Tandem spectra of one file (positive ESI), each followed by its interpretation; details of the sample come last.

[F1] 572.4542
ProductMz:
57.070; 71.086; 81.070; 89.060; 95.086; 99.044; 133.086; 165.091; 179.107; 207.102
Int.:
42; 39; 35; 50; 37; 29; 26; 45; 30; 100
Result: Tentative composition C32H62NO7+. Estimated probability 0.78. Observed at 6.3 min.
Assigned peaks: m/z 57.070 C4H9+; m/z 71.086 C5H11+; m/z 81.070 C6H9+; m/z 95.086 C7H11+; m/z 99.044 C5H7O2+; m/z 165.091 C10H13O2+; m/z 179.107 C11H15O2+; m/z 207.102 C12H15O3+

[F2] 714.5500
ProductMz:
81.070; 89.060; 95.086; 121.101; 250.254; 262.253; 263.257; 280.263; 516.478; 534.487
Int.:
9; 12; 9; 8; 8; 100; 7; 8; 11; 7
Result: A weak lead: HexCer 34:2;O3, C40H75NO9, [M+H]+. Estimated probability 0.65. Observed at 6.3 min.
Assigned peaks: m/z 81.070 C6H9+; m/z 95.086 C7H11+; m/z 250.254 C17H32N+; m/z 262.253 C18H32N+; m/z 280.263 C18H34NO+; m/z 516.478 C34H62NO2+ (loss of C6H14O7); m/z 534.487 C34H64NO3+ (loss of C6H12O6)

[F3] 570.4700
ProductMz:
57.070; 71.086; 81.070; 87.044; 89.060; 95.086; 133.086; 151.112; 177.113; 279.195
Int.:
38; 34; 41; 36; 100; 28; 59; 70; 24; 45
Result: Small ions: 95.086 C7H11+, 89.060 C4H9O2+, 87.044 C4H7O2+, 81.070 C6H9+, 71.086 C5H11+, 57.070 C4H9+. Possible markers: 89.060 (polyethylene glycol unit). Formula: undetermined. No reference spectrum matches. Observed at 6.3 min.

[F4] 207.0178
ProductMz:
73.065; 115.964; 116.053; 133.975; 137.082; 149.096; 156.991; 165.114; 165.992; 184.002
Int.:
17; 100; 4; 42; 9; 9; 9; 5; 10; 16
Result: Likely inorganic or metal-containing ion. This scan alone may not settle the call. Estimated probability 0.78. Observed at 6.4 min.

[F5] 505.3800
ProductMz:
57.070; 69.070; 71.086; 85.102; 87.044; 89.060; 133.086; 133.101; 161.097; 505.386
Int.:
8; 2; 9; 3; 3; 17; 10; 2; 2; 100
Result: Small ions: 133.101 C10H13+, 89.060 C4H9O2+, 87.044 C4H7O2+, 85.102 C6H13+, 71.086 C5H11+, 69.070 C5H9+, 57.070 C4H9+. Possible markers: 89.060 (polyethylene glycol unit). Formula: undetermined. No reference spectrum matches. Observed at 6.4 min.

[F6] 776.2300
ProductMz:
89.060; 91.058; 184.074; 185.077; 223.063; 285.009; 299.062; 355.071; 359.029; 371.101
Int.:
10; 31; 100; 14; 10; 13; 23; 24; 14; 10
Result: Likely siloxane background ion. Estimated probability 0.95. Observed at 6.4 min.

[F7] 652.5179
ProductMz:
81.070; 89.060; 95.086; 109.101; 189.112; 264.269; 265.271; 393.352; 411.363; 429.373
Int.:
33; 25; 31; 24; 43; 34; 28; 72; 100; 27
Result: Tentative composition C38H70NO7+. This scan alone may not settle the call. Estimated probability 0.51. Observed at 6.4 min.
Assigned peaks: m/z 81.070 C6H9+; m/z 95.086 C7H11+; m/z 109.101 C8H13+; m/z 189.112 C9H17O4+; m/z 264.269 C18H34N+; m/z 429.373 C29H49O2+

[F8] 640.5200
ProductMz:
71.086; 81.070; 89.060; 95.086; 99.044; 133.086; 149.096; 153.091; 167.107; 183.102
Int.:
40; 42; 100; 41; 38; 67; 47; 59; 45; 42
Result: Small ions: 149.096 C10H13O+, 133.086 C6H13O3+, 95.086 C7H11+, 89.060 C4H9O2+, 81.070 C6H9+, 71.086 C5H11+. Possible markers: 133.086 (polyethylene glycol unit), 89.060 (polyethylene glycol unit). Formula: undetermined. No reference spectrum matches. Observed at 6.4 min.

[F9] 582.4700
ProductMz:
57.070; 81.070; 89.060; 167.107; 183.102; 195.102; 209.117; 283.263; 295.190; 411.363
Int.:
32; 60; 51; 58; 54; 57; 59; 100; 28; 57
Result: Small ions: 89.060 C4H9O2+, 81.070 C6H9+, 57.070 C4H9+. Possible markers: 89.060 (polyethylene glycol unit). Formula: undetermined. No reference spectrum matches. Observed at 6.4 min.

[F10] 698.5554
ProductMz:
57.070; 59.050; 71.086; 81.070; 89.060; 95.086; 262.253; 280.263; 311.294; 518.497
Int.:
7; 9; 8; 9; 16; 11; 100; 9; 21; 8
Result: A weak lead: HexCer 34:2;O2, C40H75NO8, [M+H]+. Estimated probability 0.65. Observed at 6.4 min.
Assigned peaks: m/z 57.070 C4H9+; m/z 59.050 C3H7O+; m/z 71.086 C5H11+; m/z 81.070 C6H9+; m/z 95.086 C7H11+; m/z 262.253 C18H32N+; m/z 280.263 C18H34NO+; m/z 311.294 C20H39O2+

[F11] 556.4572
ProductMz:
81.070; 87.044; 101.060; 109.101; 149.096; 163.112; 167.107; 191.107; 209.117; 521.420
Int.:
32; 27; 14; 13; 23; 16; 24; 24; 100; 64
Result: Likely formula C32H58O6 ([M+NH4]+, ion C32H62NO6+). Estimated probability 0.83. Observed at 6.4 min.
Assigned peaks: m/z 81.070 C6H9+; m/z 87.044 C4H7O2+; m/z 101.060 C5H9O2+; m/z 109.101 C8H13+; m/z 149.096 C10H13O+; m/z 163.112 C11H15O+; m/z 167.107 C10H15O2+; m/z 191.107 C12H15O2+; m/z 209.117 C12H17O3+; m/z 521.420 C32H57O5+ (loss of H2O + NH3)

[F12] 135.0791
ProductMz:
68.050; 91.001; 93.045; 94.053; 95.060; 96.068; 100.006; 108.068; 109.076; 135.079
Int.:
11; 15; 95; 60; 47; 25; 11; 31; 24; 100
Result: Losses from the precursor: HCN to 108.068. Small ions: 95.060 C5H7N2+, 93.045 C5H5N2+, 68.050 C4H6N+. Formula: undetermined. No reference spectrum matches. Observed at 6.4 min.

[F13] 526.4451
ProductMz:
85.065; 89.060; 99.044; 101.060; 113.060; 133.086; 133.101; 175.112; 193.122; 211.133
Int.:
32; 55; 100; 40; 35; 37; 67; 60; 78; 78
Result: Small ions: 133.101 C10H13+, 133.086 C6H13O3+, 113.060 C6H9O2+, 89.060 C4H9O2+, 85.065 C5H9O+. Possible markers: 133.086 (polyethylene glycol unit), 89.060 (polyethylene glycol unit). Formula: undetermined. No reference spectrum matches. Observed at 6.4 min.

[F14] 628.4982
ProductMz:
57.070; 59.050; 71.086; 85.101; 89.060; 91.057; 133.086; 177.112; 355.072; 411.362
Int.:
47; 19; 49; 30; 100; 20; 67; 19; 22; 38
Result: Likely formula C32H66O10 ([M+NH4]+, ion C32H70NO10+). Estimated probability 0.96. Observed at 6.5 min.
Assigned peaks: m/z 57.070 C4H9+; m/z 59.050 C3H7O+; m/z 71.086 C5H11+; m/z 85.101 C6H13+; m/z 89.060 C4H9O2+; m/z 133.086 C6H13O3+; m/z 177.112 C8H17O4+
Structure candidates for C32H66O10 [M+NH4]+, most likely first: CCCCCCCCCCCCCCOCCOCCOCCOCCOCCOCCOCCOCCOCCO: 30%; something else: 70%

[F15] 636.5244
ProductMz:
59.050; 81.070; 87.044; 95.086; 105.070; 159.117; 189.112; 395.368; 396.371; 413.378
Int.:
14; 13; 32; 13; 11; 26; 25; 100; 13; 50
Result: Tentative composition C38H70NO6+. Estimated probability 0.81. Observed at 6.5 min.
Assigned peaks: m/z 59.050 C3H7O+; m/z 81.070 C6H9+; m/z 87.044 C4H7O2+; m/z 95.086 C7H11+; m/z 105.070 C8H9+; m/z 159.117 C12H15+; m/z 189.112 C9H17O4+; m/z 413.378 C29H49O+

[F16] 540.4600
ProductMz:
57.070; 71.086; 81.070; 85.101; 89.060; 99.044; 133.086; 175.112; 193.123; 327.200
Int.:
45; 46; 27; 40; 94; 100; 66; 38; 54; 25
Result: Small ions: 133.086 C6H13O3+, 89.060 C4H9O2+, 85.101 C6H13+, 81.070 C6H9+, 71.086 C5H11+, 57.070 C4H9+. Possible markers: 133.086 (polyethylene glycol unit), 89.060 (polyethylene glycol unit). Formula: undetermined. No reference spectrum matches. Observed at 6.5 min.

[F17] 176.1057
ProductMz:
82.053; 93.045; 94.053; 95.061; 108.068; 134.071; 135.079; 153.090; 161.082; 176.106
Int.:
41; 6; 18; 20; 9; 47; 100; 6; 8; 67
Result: Formula: undetermined. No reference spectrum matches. Observed at 6.5 min.

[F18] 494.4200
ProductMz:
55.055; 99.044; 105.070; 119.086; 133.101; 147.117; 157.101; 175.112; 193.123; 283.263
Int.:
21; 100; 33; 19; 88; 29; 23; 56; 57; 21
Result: Likely formula C30H52O4 ([M+NH4]+, ion C30H56NO4+). Estimated probability 0.81. Observed at 6.5 min.
Assigned peaks: m/z 55.055 C4H7+; m/z 99.044 C5H7O2+; m/z 105.070 C8H9+; m/z 119.086 C9H11+; m/z 133.101 C10H13+; m/z 147.117 C11H15+; m/z 157.101 C12H13+; m/z 175.112 C12H15O+; m/z 193.123 C12H17O2+; m/z 283.263 C18H35O2+

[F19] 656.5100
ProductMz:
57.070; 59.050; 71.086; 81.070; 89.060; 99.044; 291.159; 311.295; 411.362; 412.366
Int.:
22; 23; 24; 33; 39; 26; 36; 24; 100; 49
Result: Composition C37H70NO8+; not identified further. Likely class: Fatty Acyls. This scan alone may not settle the call. Estimated probability 0.94. Observed at 6.5 min.
Assigned peaks: m/z 57.070 C4H9+; m/z 59.050 C3H7O+; m/z 71.086 C5H11+; m/z 81.070 C6H9+; m/z 99.044 C5H7O2+; m/z 291.159 C17H23O4+; m/z 311.295 C20H39O2+

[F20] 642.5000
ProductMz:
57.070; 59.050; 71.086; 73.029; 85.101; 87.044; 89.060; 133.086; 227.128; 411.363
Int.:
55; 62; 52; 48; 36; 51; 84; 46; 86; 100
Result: Small ions: 89.060 C4H9O2+, 87.044 C4H7O2+, 85.101 C6H13+, 73.029 C3H5O2+, 71.086 C5H11+, 59.050 C3H7O+, 57.070 C4H9+. Possible markers: 89.060 (polyethylene glycol unit). Formula: undetermined. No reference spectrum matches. Observed at 6.5 min.

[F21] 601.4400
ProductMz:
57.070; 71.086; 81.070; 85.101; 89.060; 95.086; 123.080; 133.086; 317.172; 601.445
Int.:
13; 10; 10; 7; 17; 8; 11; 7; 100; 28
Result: Likely formula C35H62O6 ([M+Na]+, ion C35H62NaO6+). Another ion of the same compound would help confirm this. Estimated probability 0.76. Observed at 6.5 min.
Assigned peaks: m/z 57.070 C4H9+; m/z 71.086 C5H11+; m/z 81.070 C6H9+; m/z 85.101 C6H13+; m/z 95.086 C7H11+; m/z 317.172 C17H26NaO4+; m/z 601.445 precursor

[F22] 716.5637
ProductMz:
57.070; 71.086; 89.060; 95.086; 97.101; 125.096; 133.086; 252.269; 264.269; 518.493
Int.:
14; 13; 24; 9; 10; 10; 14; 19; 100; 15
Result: A weak lead: HexCer 34:1;O3, C40H77NO9, [M+H]+. This scan alone may not settle the call. Estimated probability 0.63. Observed at 6.6 min.
Assigned peaks: m/z 57.070 C4H9+; m/z 71.086 C5H11+; m/z 95.086 C7H11+; m/z 97.101 C7H13+; m/z 252.269 C17H34N+; m/z 264.269 C18H34N+; m/z 518.493 C34H64NO2+ (loss of C6H14O7)

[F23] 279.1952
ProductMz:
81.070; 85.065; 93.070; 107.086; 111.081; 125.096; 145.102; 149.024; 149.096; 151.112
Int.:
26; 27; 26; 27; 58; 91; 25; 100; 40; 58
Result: Composition C17H27O3+; not identified further. Estimated probability 1.00. Observed at 6.6 min.
Assigned peaks: m/z 81.070 C6H9+ (loss of C11H18O3); m/z 85.065 C5H9O+ (loss of C12H18O2); m/z 93.070 C7H9+ (loss of C10H18O3); m/z 107.086 C8H11+ (loss of C9H16O3); m/z 111.081 C7H11O+ (loss of C10H16O2); m/z 145.102 C11H13+ (loss of C6H14O3); m/z 149.096 C10H13O+ (loss of C7H14O2); m/z 151.112 C10H15O+ (loss of C7H12O2)

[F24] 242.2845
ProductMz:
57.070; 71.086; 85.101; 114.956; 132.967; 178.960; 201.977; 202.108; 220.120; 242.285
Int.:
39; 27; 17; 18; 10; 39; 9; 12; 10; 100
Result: Composition C16H36N+; not identified further. Observed at 6.6 min.

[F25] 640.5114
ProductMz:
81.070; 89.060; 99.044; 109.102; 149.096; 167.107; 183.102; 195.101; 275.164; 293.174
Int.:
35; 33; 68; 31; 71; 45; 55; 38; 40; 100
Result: Likely formula C37H66O7 ([M+NH4]+, ion C37H70NO7+). This scan alone may not settle the call. Estimated probability 0.70. Observed at 6.6 min.
Assigned peaks: m/z 81.070 C6H9+; m/z 99.044 C5H7O2+; m/z 109.102 C8H13+; m/z 149.096 C10H13O+; m/z 167.107 C10H15O2+; m/z 183.102 C10H15O3+; m/z 195.101 C11H15O3+; m/z 275.164 C17H23O3+; m/z 293.174 C17H25O4+

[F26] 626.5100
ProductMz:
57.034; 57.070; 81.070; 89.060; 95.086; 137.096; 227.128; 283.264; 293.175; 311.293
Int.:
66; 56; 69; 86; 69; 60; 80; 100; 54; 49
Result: Tentative composition C38H69NNaO4+. Another ion of the same compound would help confirm this. Estimated probability 0.69. Observed at 6.6 min.
Assigned peaks: m/z 57.034 C3H5O+; m/z 57.070 C4H9+; m/z 81.070 C6H9+; m/z 95.086 C7H11+; m/z 137.096 C9H13O+; m/z 227.128 C12H19O4+; m/z 283.264 C18H35O2+; m/z 293.175 C17H25O4+; m/z 311.293 C20H39O2+

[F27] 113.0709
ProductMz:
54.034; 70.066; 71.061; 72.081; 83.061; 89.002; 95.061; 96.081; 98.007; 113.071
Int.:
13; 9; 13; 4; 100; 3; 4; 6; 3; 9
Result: Likely formula C5H8N2O ([M+H]+, ion C5H9N2O+). Estimated probability 0.77. Observed at 6.6 min.
Assigned peaks: m/z 54.034 C3H4N+ (loss of C2H5NO); m/z 70.066 C4H8N+ (loss of HNCO); m/z 71.061 C3H7N2+ (loss of C2H2O); m/z 83.061 C4H7N2+ (loss of CH2O); m/z 95.061 C5H7N2+ (loss of H2O); m/z 113.071 precursor

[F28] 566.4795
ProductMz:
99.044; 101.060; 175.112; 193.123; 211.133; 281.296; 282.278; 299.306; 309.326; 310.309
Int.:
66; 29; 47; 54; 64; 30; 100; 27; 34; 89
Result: Small ions: 101.060 C5H9O2+. Formula: undetermined. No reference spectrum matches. Observed at 6.6 min.

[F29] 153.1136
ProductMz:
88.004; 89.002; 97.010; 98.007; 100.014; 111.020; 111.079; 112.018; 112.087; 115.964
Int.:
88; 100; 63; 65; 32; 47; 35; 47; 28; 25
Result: Tentative composition C7H13N4+. Much of the strong signal is not assigned to this ion. Observed at 6.7 min.

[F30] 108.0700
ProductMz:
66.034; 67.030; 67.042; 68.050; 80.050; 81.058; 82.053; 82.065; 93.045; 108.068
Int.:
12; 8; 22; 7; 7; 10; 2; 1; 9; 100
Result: Small ions: 93.045 C5H5N2+, 80.050 C5H6N+, 68.050 C4H6N+, 67.030 C3H3N2+, 66.034 C4H4N+. Formula: undetermined. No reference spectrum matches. Observed at 6.7 min.

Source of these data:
Sample origin: Homo sapiens
MS platform: Q Exactive
Material: oral cavity
Clinical group: healthy
Method: C18 positive ESI, Q Exactive
Extract: ethanol-water (9:1)
Dataset: Amerindians UrbanizationGradient
